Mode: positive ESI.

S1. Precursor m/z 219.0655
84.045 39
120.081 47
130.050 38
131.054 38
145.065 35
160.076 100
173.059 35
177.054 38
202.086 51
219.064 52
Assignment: Losses from the precursor: C2H2O to 177.054, CH2O2 to 173.059, C2H2O3 to 145.065. Small ions: 84.045 C4H6NO+. RT 478 s.

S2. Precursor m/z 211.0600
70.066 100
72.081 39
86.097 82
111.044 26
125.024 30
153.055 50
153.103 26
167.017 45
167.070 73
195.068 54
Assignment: Losses from the precursor: CO2 to 167.070. Small ions: 153.055 C8H9O3+, 125.024 C6H5O3+, 111.044 C6H7O2+. RT 492 s.

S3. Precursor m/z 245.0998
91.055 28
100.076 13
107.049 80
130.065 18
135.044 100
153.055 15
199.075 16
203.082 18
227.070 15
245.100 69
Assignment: Small ions: 107.049 C7H7O+, 100.076 C5H10NO+, 91.055 C7H7+. RT 475 s.

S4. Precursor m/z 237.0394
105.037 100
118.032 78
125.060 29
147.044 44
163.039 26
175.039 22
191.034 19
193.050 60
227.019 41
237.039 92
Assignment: Losses from the precursor: CO2 to 193.050, CH2O2 to 191.034, C2H2O3 to 163.039. Ion formula C11H9O6+; adduct and structure open. RT 490 s.

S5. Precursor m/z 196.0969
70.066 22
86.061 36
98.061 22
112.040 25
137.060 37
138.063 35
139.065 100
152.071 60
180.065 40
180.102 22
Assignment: Assigned ions: 180.065 C9H10NO3+, 152.071 C8H10NO2+. Ion formula C10H14NO3+; adduct and structure open. RT 473 s.
Ranked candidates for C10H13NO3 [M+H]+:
  N-Acetyldopamine, CC(=O)NCCc1ccc(O)c(O)c1 0.24
  other 0.76

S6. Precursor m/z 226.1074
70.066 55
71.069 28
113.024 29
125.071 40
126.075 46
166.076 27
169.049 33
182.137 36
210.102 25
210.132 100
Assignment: Ion formula probably C11H16NO4+. RT 471 s.

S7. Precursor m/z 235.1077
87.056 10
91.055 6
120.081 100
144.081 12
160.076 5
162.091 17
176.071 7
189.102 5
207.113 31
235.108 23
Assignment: Losses from the precursor: CO to 207.113. Fragments: 207.113 C11H15N2O2+, 162.091 C10H12NO+, 120.081 C8H10N+. [M+H]+ of C12H14N2O3; a weak lead is CYCLO(-PHE-SER), O=C1NC(Cc2ccccc2)C(=O)NC1CO or something close to it. Likely class: Carboxylic acids and derivatives. RT 471 s.
Ranked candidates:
  CYCLO(-PHE-SER), O=C1NC(Cc2ccccc2)C(=O)NC1CO as [M+H]+ 0.61
  Ser-phe, NC(CO)C(=O)NC(Cc1ccccc1)C(=O)O as [M+H-H2O]+ 0.06
  other 0.33

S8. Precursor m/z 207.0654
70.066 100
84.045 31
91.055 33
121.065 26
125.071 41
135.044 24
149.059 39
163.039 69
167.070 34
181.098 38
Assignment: Losses from the precursor: C3H2O3 to 121.065. Small ions: 125.071 C6H9N2O+, 91.055 C7H7+, 84.045 C4H6NO+. RT 468 s.

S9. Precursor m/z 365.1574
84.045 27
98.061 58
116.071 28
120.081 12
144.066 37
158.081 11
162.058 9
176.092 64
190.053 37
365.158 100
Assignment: Small ions: 144.066 C6H10NO3+, 116.071 C5H10NO2+, 98.061 C5H8NO+. RT 481 s.

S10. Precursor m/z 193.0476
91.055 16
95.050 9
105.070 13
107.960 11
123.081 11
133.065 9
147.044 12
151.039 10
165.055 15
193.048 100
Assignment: Ion formula probably C8H10NaO4+. Another ion of the same compound would help confirm this. RT 484 s.

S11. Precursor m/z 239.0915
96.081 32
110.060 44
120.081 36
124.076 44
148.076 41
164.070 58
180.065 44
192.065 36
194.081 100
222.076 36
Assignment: Small ions: 148.076 C9H10NO+, 120.081 C8H10N+, 110.060 C6H8NO+. RT 470 s.

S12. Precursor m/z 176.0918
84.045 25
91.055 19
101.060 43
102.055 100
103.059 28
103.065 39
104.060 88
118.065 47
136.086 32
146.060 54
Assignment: Losses from the precursor: C2H5NO2 to 101.060. Assigned ions: 102.055 C4H8NO2+, 101.060 C5H9O2+, 84.045 C4H6NO+. C7H14NO4+; most likely C7H13NO4 as [M+H]+. No structure assigned. Some main peaks are unassigned, so the spectrum may be mixed. RT 475 s.

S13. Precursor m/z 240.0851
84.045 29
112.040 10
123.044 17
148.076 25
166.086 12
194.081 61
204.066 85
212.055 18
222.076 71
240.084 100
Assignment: Losses from the precursor: H2O to 222.076, C2H4 to 212.055, 2 H2O to 204.066, CH2O2 to 194.081. Small ions: 148.076 C9H10NO+, 123.044 C7H7O2+, 84.045 C4H6NO+. RT 483 s.

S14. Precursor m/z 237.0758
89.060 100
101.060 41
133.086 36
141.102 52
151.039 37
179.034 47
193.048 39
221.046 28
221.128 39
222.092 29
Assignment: Small ions: 101.060 C5H9O2+, 89.060 C4H9O2+. RT 477 s.

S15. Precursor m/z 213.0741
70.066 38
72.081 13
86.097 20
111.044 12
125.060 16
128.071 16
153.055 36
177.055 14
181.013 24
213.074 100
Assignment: Small ions: 153.055 C8H9O3+, 125.060 C7H9O2+. RT 476 s.

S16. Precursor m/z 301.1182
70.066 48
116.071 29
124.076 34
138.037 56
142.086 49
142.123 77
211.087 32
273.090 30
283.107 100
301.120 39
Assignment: Losses from the precursor: H2O to 283.107. Ion formula probably C16H17N2O4+. RT 485 s.
Ranked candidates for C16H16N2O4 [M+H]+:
  3,4,5-trihydroxy-1-(9H-pyrido[3,4-b]indol-1-yl)pentan-1-one, O=C(CC(O)C(O)CO)c1nccc2c1[nH]c1ccccc12 0.17
  other 0.83

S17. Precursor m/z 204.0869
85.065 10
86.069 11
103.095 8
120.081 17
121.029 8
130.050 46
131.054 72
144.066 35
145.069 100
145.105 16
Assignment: Losses from the precursor: C2H4O2 to 144.066. Fragments: 144.066 C6H10NO3+, 130.050 C5H8NO3+, 121.029 C7H5O2+, 85.065 C5H9O+. C8H14NO5+; most likely C8H13NO5 as [M+H]+. No structure assigned. Some main peaks are unassigned, so the spectrum may be mixed. RT 470 s.

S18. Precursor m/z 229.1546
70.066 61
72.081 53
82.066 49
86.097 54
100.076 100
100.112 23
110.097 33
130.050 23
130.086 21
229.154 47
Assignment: Losses from the precursor: C5H7NO3 to 100.112. Assigned ions: 100.076 C5H10NO+, 86.097 C5H12N+, 72.081 C4H10N+, 70.066 C4H8N+. C11H21N2O3+; most likely C11H20N2O3 as [M+H]+. No structure assigned. RT 468 s.

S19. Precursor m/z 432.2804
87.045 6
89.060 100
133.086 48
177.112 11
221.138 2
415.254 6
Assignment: Assigned ions: 415.254 C18H39O10+, 177.112 C8H17O4+, 133.086 C6H13O3+, 89.060 C4H9O2+, 87.045 C4H7O2+. [M+NH4]+ of C18H38O10, probably Nonaethylene glycol, OCCOCCOCCOCCOCCOCCOCCOCCOCCO. Likely class: Organooxygen compounds. RT 491 s.
Ranked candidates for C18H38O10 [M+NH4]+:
  Nonaethylene glycol, OCCOCCOCCOCCOCCOCCOCCOCCOCCO 0.88
  other 0.12

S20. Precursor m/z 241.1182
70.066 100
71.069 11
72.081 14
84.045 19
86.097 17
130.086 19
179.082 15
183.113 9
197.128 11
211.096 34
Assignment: Losses from the precursor: CO2 to 197.128. Fragments: 179.082 C9H11N2O2+, 130.086 C6H12NO2+, 86.097 C5H12N+, 84.045 C4H6NO+, 72.081 C4H10N+, 70.066 C4H8N+. C11H17N2O4+; most likely C11H16N2O4 as [M+H]+. No structure assigned. RT 480 s.

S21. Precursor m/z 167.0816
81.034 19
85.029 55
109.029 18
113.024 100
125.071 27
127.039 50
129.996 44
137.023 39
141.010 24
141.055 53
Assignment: Losses from the precursor: C2H2O to 125.071. Ion formula C8H11N2O2+; adduct and structure open. A better scan would help confirm this. Some main peaks are unassigned, so the spectrum may be mixed. RT 487 s.

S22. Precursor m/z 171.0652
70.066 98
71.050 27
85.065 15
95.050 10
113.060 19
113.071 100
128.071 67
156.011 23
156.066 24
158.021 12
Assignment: Losses from the precursor: C3H2O3 to 85.065. Small ions: 113.071 C5H9N2O+, 113.060 C6H9O2+, 85.065 C5H9O+. RT 469 s.

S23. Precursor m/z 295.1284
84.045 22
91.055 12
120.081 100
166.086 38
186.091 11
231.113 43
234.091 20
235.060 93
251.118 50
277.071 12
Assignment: Losses from the precursor: CH2O2 + H2O to 231.113, C5H7NO3 to 166.086. [M+H]+ of C14H18N2O5; a weak lead is Glutamylphenylalanine, NC(CCC(=O)NC(Cc1ccccc1)C(=O)O)C(=O)O or something close to it. Likely class: Carboxylic acids and derivatives. RT 489 s.
Ranked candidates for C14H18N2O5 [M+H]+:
  Glutamylphenylalanine, NC(CCC(=O)NC(Cc1ccccc1)C(=O)O)C(=O)O 0.34
  other 0.66

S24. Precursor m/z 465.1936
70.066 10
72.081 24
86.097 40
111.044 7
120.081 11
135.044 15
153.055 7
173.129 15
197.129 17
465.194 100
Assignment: Small ions: 173.129 C8H17N2O2+, 120.081 C8H10N+, 86.097 C5H12N+. RT 490 s.

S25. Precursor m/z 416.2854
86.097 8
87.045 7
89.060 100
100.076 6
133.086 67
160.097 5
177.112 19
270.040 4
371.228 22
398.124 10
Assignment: Losses from the precursor: C2H7N to 371.228. C18H42NO9+; most likely C18H38O9 as [M+NH4]+. No structure assigned. Likely class: Organooxygen compounds. RT 487 s.
Ranked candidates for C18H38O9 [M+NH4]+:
  3,6,9,12,15,18,21,24-octaoxahexacosan-1-ol, CCOCCOCCOCCOCCOCCOCCOCCOCCO 0.41
  other 0.59

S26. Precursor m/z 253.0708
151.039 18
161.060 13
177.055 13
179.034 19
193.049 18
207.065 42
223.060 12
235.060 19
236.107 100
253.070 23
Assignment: Losses from the precursor: H2O to 235.060, CH2O to 223.060, CH2O2 to 207.065, C2H4O2 to 193.049. Ion formula C12H13O6+; adduct and structure open. RT 490 s.

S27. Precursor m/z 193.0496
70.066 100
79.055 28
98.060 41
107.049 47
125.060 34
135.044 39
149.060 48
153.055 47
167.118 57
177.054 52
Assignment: Losses from the precursor: CO2 to 149.060, C3H2O3 to 107.049. Small ions: 153.055 C8H9O3+, 107.049 C7H7O+, 79.055 C6H7+. RT 481 s.

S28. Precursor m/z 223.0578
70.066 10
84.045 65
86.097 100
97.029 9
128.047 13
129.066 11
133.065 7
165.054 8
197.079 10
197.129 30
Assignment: Small ions: 129.066 C5H9N2O2+, 97.029 C5H5O2+, 84.045 C4H6NO+. RT 474 s.

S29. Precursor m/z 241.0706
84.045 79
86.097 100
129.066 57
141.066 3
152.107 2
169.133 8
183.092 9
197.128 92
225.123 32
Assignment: Small ions: 129.066 C5H9N2O2+, 84.045 C4H6NO+. RT 489 s.

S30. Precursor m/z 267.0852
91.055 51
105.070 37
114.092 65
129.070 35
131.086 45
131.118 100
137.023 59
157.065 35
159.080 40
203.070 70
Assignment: Losses from the precursor: CH2O2 + H2O to 203.070. Small ions: 137.023 C7H5O3+, 131.118 C6H15N2O+, 114.092 C6H12NO+. RT 479 s.

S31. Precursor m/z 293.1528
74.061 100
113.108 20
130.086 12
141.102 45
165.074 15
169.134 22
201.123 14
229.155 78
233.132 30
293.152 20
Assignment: Losses from the precursor: C2H4O2 to 233.132. C12H25N2O4S+; most likely C12H24N2O4S as [M+H]+. No structure assigned. Likely class: Carboxylic acids and derivatives. RT 466 s.

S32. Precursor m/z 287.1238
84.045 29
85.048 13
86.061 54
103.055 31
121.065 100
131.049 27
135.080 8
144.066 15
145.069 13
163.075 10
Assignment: Losses from the precursor: C8H13NO5 to 84.045. Ion formula probably C12H19N2O6+. A better scan would help confirm this. RT 483 s.

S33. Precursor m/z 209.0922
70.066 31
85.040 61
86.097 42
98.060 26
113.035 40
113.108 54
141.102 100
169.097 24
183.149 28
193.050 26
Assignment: Ion formula probably C10H13N2O3+. RT 482 s.

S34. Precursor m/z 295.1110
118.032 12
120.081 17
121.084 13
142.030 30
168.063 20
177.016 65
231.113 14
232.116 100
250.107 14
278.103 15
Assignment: Ion formula probably C14H19N2O3S+. This spectrum alone may not be enough to confirm it. RT 486 s.

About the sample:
Organism listed for the study: Streptomyces
Instrument: Q Exactive
Genotype: wild type
Extract: methanol
Study: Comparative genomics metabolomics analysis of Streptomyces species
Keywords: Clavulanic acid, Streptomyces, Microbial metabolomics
